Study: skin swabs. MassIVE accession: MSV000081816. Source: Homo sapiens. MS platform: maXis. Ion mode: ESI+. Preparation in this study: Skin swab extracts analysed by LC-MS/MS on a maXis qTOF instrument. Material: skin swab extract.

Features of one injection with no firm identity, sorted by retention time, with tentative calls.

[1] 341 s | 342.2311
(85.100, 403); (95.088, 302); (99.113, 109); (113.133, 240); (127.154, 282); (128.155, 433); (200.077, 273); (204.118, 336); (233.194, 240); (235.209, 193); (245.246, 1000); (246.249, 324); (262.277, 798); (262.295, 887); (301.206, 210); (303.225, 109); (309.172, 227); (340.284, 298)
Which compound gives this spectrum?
Losses from the precursor: SO3 to 262.277. By mass alone: 113.133 C8H17+, 85.100 C6H13+.

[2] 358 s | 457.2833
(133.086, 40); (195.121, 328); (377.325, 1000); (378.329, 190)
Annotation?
[M+H]+ of C21H44O8S; a weak lead is CCCCCCCCCCCCCOCCOCCOCCOCCOS(=O)(=O)O or something close to it. Likely class: Organic sulfuric acids and derivatives. Confidence 0.63.
Assigned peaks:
- 377.325 C21H45O5+ (loss of SO3)
Possible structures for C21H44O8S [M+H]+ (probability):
- CCCCCCCCCCCCCOCCOCCOCCOCCOS(=O)(=O)O: 63%
- none of these: 37%

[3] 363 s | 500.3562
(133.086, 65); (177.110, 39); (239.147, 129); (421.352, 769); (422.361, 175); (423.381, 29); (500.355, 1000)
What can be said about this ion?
Tentative formulas, best first: C27H50NO7+, score 0.48.

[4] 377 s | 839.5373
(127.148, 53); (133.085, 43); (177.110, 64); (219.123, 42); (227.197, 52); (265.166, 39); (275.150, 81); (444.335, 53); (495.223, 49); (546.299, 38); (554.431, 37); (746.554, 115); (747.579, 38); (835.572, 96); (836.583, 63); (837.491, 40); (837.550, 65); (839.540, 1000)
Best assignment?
By mass alone: 127.148 C9H19+.

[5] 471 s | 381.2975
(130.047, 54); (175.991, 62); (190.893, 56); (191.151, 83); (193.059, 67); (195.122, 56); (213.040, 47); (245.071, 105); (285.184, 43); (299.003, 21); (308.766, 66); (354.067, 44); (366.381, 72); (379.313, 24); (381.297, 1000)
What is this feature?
Composition C21H42NaO4+; not identified further. This ion alone may not settle the call.

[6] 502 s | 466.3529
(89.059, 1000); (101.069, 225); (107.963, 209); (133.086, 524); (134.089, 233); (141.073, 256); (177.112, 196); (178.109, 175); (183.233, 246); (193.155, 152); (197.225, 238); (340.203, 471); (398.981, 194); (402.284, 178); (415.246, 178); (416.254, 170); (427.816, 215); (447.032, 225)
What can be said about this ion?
Tentative composition C27H48NO5+.

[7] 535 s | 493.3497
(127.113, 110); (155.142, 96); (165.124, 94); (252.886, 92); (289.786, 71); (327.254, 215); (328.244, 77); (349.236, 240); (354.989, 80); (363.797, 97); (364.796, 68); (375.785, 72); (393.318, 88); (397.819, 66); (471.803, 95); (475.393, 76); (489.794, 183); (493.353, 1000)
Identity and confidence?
Tentative composition C27H50NaO6+.

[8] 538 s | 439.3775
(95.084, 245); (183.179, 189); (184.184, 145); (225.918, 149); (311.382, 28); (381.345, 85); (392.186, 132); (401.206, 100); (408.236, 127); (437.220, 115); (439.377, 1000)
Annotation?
Tentative composition C27H51O4+. This ion alone may not settle the call.

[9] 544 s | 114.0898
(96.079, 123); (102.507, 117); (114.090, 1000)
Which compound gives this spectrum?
Composition C6H12NO+; not identified further. A better scan would help confirm this. Confidence 0.97.
Assigned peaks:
- 96.079 C6H10N+ (loss of H2O)
- 114.090 precursor

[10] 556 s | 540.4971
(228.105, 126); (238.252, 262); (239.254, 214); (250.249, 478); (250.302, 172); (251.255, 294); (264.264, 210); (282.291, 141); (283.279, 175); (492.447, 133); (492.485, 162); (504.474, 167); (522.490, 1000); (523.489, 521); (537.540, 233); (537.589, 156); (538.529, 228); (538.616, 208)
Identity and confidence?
Composition C33H66NO4+; not identified further. Some main peaks are unassigned, so the spectrum may be mixed.
